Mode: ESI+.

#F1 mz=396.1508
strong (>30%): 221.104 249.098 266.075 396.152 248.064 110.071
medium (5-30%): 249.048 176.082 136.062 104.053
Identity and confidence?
Likely formula C16H21N5O7 ([M+H]+, ion C16H22N5O7+). It comes off at 2.1 min.
Peaks:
  m/z 110.071 C5H8N3+
  m/z 176.082 C9H10N3O+
  m/z 396.152 C16H22N5O7+ precursor

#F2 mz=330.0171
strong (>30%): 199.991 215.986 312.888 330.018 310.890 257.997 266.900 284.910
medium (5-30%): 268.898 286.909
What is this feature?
No formula scored well. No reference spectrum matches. It comes off at 2.1 min.

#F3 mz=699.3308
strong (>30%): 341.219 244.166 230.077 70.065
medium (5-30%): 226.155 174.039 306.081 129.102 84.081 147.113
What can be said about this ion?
By mass alone: 84.081 C5H10N+, 70.065 C4H8N+. No formula scored well. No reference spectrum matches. It comes off at 2.2 min.

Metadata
Species: Viperidae (Kaznakovi's viper)
Instrument: Q Exactive
Study design: Viper venom was analysed by standard proteomics, native proteomics in buffer, and native proteomics with added zinc to test metal binding. The design compares venom prepared without buffer, with buffer, and with buffer plus zinc.
Material: venom
Treatment: native buffer with zinc added
Dataset: Testing native proteomics and metal binding on venom
Tags: Kaznakovi's viper, venom
MassIVE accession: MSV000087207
